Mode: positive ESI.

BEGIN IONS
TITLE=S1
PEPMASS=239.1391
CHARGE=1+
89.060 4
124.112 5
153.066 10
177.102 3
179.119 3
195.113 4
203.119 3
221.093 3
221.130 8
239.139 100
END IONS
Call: C12H19N2O3+; most likely C12H18N2O3 as [M+H]+. No structure assigned. (p = 0.77). Observed at 2.9 min.
Assigned peaks: 124.112 C8H14N+; 153.066 C7H9N2O2+ (C5H10O lost); 177.102 C10H13N2O+ (C2H6O2 lost); 195.113 C10H15N2O2+ (C2H4O lost); 239.139 C12H19N2O3+ precursor

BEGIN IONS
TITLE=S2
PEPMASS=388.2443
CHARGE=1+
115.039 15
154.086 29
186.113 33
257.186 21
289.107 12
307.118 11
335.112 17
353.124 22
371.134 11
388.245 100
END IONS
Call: Ion formula probably C18H34N3O6+. Observed at 3.0 min.

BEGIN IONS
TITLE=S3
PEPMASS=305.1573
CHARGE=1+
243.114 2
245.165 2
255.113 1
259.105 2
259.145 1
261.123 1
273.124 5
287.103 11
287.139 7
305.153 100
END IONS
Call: No confident match or formula. Observed at 3.0 min.

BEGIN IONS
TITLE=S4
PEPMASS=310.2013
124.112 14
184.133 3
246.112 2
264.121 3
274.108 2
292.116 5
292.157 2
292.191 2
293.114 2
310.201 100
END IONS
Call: Mass differences fit H2O to 292.191. Fragments with one fitting formula: 124.112 C8H14N+. Observed at 3.0 min.

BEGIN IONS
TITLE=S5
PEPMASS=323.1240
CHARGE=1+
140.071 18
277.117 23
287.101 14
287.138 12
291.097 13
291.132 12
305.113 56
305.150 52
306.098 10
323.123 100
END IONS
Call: Ion formula probably C15H19N2O6+. (p = 0.74). Observed at 3.0 min.
Assigned peaks: 140.071 C7H10NO2+; 291.097 C14H15N2O5+ (CH4O lost); 305.113 C15H17N2O5+ (H2O lost); 306.098 C15H16NO6+ (NH3 lost); 323.123 C15H19N2O6+ precursor

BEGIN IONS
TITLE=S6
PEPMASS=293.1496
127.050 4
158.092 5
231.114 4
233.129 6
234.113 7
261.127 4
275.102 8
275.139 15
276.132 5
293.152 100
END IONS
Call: Mass differences fit H2O to 275.139, C2H4O2 to 233.129. Fragments with one fitting formula: 158.092 C6H12N3O2+, 127.050 C5H7N2O2+. Observed at 3.1 min.

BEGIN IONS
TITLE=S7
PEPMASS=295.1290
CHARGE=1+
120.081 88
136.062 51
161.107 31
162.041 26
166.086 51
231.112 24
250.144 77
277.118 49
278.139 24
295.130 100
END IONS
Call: [M+H]+ of C14H18N2O5; best candidate, uncertain: Glutamylphenylalanine, NC(CCC(=O)NC(Cc1ccccc1)C(=O)O)C(=O)O. Likely class: Carboxylic acids and derivatives. (p = 0.51). Observed at 3.2 min.
Assigned peaks: 120.081 C8H10N+; 161.107 C10H13N2+; 166.086 C9H12NO2+; 231.112 C13H15N2O2+ (CH2O2 + H2O lost); 277.118 C14H17N2O4+ (H2O lost); 295.130 C14H19N2O5+ precursor
Possible structures for C14H18N2O5 [M+H]+ (probability): Glutamylphenylalanine, NC(CCC(=O)NC(Cc1ccccc1)C(=O)O)C(=O)O: 0.51; something else: 0.49

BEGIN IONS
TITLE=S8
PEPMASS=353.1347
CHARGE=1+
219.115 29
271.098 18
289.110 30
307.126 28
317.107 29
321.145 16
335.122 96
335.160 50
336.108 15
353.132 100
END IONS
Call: Ion formula probably C16H21N2O7+. The call may need more than this one scan. Observed at 3.2 min.

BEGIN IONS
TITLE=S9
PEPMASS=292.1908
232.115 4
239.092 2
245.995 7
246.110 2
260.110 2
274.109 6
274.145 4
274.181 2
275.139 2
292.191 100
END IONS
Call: Mass differences fit H2O to 274.181. Observed at 3.2 min.

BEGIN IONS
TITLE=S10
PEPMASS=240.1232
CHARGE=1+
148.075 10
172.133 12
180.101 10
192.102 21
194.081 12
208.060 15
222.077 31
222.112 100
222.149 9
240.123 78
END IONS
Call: C12H18NO4+; most likely C12H17NO4 as [M+H]+. No structure assigned. (p = 0.72). Observed at 3.2 min.
Assigned peaks: 148.075 C9H10NO+ (C3H8O3 lost); 180.101 C10H14NO2+ (C2H4O2 lost); 192.102 C11H14NO2+ (CH4O2 lost); 194.081 C10H12NO3+ (C2H6O lost); 222.112 C12H16NO3+ (H2O lost); 240.123 C12H18NO4+ precursor

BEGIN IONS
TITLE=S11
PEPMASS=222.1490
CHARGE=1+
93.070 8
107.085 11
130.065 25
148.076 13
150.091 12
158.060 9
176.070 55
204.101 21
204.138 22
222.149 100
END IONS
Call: Ion formula probably C13H20NO2+. Observed at 3.8 min.

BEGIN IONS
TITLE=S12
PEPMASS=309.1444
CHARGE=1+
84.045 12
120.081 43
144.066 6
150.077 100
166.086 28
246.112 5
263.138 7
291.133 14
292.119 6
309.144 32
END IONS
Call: C15H21N2O5+; most likely C15H20N2O5 as [M+H]+. No structure assigned. Observed at 3.8 min.

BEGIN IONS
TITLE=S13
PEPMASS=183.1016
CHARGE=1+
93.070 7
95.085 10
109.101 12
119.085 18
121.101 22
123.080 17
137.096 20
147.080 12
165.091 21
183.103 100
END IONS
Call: Mass differences fit H2O to 165.091, CH2O2 to 137.096, C2H4O2 to 123.080, CH2O2 + H2O to 119.085. Fragments with one fitting formula: 137.096 C9H13O+, 123.080 C8H11O+, 121.101 C9H13+, 119.085 C9H11+, 109.101 C8H13+, 95.085 C7H11+, 93.070 C7H9+. Observed at 3.9 min.

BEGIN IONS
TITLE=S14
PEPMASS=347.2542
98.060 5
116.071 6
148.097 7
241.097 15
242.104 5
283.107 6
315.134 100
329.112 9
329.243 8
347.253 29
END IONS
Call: Fragments with one fitting formula: 148.097 C6H14NO3+, 116.071 C5H10NO2+, 98.060 C5H8NO+. Observed at 3.9 min.

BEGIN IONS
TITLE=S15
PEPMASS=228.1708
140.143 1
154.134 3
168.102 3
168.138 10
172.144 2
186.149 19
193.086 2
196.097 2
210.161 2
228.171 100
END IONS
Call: C11H22N3O2+; most likely C11H21N3O2 as [M+H]+. No structure assigned. (p = 0.82). Observed at 4.1 min.
Assigned peaks: 140.143 C9H18N+ (C2H4N2O2 lost); 154.134 C8H16N3+ (C3H6O2 lost); 168.102 C9H14NO2+ (C2H8N2 lost); 168.138 C10H18NO+ (CH4N2O lost); 172.144 C8H18N3O+ (C3H4O lost); 186.149 C10H20NO2+ (CH2N2 lost); 228.171 C11H22N3O2+ precursor

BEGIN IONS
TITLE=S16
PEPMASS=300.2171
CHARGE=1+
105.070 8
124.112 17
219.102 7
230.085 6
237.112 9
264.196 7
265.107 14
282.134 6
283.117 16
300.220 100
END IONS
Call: Mass differences fit 2 H2O to 264.196. Fragments with one fitting formula: 124.112 C8H14N+. Observed at 4.1 min.

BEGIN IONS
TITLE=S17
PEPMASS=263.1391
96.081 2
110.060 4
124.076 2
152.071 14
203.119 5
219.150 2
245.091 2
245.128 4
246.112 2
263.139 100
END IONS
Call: Ion formula probably C14H19N2O3+. The call may need more than this one scan. (p = 0.69). Observed at 4.1 min.
Assigned peaks: 96.081 C6H10N+; 110.060 C6H8NO+; 124.076 C7H10NO+; 152.071 C8H10NO2+; 219.150 C13H19N2O+ (CO2 lost); 245.128 C14H17N2O2+ (H2O lost); 246.112 C14H16NO3+ (NH3 lost); 263.139 C14H19N2O3+ precursor

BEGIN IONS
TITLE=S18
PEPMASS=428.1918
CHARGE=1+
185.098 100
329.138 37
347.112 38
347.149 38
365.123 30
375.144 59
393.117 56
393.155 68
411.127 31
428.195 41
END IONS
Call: C20H30NO9+; most likely C20H26O9 as [M+NH4]+. No structure assigned. (p = 0.94). Observed at 4.2 min.
Assigned peaks: 329.138 C19H21O5+ (CH9NO4 lost); 347.112 C18H19O7+ (C2H11NO2 lost); 347.149 C19H23O6+ (CH7NO3 lost); 365.123 C18H21O8+ (C2H9NO lost); 375.144 C20H23O7+ (2 H2O + NH3 lost); 393.155 C20H25O8+ (H2O + NH3 lost); 428.195 C20H30NO9+ precursor

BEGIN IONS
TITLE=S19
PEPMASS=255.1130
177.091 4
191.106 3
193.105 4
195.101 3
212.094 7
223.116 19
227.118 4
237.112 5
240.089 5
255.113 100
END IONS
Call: Mass differences fit CO to 227.118. Observed at 4.4 min.

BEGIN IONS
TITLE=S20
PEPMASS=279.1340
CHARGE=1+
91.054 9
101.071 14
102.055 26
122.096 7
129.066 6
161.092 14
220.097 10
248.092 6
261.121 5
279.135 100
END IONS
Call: C14H19N2O4+; most likely C14H18N2O4 as [M+H]+. No structure assigned. Likely class: Carboxylic acids and derivatives. A better scan would help confirm this. (p = 0.85). Observed at 4.5 min.
Assigned peaks: 91.054 C7H7+; 101.071 C4H9N2O+; 102.055 C4H8NO2+; 122.096 C8H12N+; 129.066 C5H9N2O2+; 161.092 C6H13N2O3+; 220.097 C12H14NO3+ (C2H5NO lost); 248.092 C13H14NO4+ (CH5N lost); 279.135 C14H19N2O4+ precursor
Possible structures for C14H18N2O4 [M+H]+ (probability): 2-[[4-oxo-4-(2-phenylethylamino)butanoyl]amino]acetic acid, O=C(O)CNC(=O)CCC(=O)NCCc1ccccc1 (in silico): 0.17; something else: 0.83

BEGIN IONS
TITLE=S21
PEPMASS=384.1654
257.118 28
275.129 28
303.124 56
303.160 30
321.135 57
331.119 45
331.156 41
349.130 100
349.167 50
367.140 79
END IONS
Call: C18H26NO8+; most likely C18H22O8 as [M+NH4]+. No structure assigned. Observed at 4.7 min.

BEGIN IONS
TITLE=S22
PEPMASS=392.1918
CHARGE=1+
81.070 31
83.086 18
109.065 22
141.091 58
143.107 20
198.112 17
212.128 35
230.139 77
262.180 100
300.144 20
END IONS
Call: Ion formula probably C17H30NO9+. (p = 0.89). Observed at 4.7 min.
Assigned peaks: 81.070 C6H9+; 83.086 C6H11+; 109.065 C7H9O+; 141.091 C8H13O2+; 143.107 C8H15O2+; 198.112 C10H16NO3+; 212.128 C11H18NO3+; 230.139 C11H20NO4+; 262.180 C16H24NO2+; 300.144 C14H22NO6+ (C3H8O3 lost)

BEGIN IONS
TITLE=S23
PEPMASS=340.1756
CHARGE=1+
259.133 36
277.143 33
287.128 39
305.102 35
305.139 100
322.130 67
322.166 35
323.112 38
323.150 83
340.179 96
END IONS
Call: Mass differences fit H2O + NH3 to 305.139. Observed at 4.8 min.

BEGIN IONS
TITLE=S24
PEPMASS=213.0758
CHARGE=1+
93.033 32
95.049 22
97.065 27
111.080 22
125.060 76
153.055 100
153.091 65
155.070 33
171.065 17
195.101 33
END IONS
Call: C10H13O5+; most likely C10H12O5 as [M+H]+. No structure assigned. (p = 0.71). Observed at 4.8 min.
Assigned peaks: 93.033 C6H5O+; 95.049 C6H7O+; 97.065 C6H9O+; 111.080 C7H11O+; 125.060 C7H9O2+ (C3H4O3 lost); 153.055 C8H9O3+ (C2H4O2 lost); 155.070 C8H11O3+ (C2H2O2 lost); 171.065 C8H11O4+ (C2H2O lost)

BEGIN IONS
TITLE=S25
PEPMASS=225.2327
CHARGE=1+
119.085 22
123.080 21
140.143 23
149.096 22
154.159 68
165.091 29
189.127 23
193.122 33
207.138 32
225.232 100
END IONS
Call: Ion formula probably C14H29N2+. The call may need more than this one scan. Some main peaks are unassigned, so the spectrum may be mixed. Observed at 4.9 min.

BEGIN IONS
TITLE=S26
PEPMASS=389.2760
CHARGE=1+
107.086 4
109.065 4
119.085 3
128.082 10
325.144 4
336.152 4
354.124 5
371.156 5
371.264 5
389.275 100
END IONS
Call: Fragments with one fitting formula: 128.082 C5H10N3O+, 119.085 C9H11+, 109.065 C7H9O+, 107.086 C8H11+. Observed at 4.9 min.

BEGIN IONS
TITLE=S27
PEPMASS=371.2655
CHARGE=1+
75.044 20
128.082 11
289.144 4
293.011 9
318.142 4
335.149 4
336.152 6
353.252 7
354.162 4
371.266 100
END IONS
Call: Fragments with one fitting formula: 128.082 C5H10N3O+, 75.044 C3H7O2+. Observed at 4.9 min.

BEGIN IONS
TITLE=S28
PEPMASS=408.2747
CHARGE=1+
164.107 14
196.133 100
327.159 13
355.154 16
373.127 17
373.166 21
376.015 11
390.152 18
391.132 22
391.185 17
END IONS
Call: Composition C23H38NO5+; not identified further. Observed at 5.2 min.

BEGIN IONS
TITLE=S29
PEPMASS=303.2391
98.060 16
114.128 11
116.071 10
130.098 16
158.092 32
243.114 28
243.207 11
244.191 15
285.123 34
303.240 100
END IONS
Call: Ion formula probably C14H31N4O3+. This ion alone may not settle the call. (p = 0.77). Observed at 5.3 min.
Assigned peaks: 98.060 C5H8NO+; 114.128 C7H16N+; 116.071 C5H10NO2+; 130.098 C5H12N3O+; 158.092 C6H12N3O2+; 243.207 C13H27N2O2+ (CH4N2O lost); 244.191 C13H26NO3+ (CH5N3 lost); 303.240 C14H31N4O3+ precursor

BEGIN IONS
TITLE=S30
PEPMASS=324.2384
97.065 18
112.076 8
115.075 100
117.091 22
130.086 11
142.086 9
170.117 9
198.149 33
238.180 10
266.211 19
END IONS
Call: Ion formula probably C15H34NO6+. (p = 0.56). Observed at 5.5 min.
Assigned peaks: 97.065 C6H9O+; 112.076 C6H10NO+; 115.075 C6H11O2+; 117.091 C6H13O2+; 130.086 C6H12NO2+; 142.086 C7H12NO2+; 170.117 C9H16NO2+; 238.180 C14H24NO2+ (CH10O4 lost)

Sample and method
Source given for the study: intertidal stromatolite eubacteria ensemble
Acquired on: Q Exactive
Preparation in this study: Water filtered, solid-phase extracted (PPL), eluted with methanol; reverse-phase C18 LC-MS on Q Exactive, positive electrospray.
Sample: method: C18 reverse phase, positive ESI, Q Exactive; extract: methanol (100%); material: pool water (dissolved organic matter); setting: marine water; site: S9
Dataset: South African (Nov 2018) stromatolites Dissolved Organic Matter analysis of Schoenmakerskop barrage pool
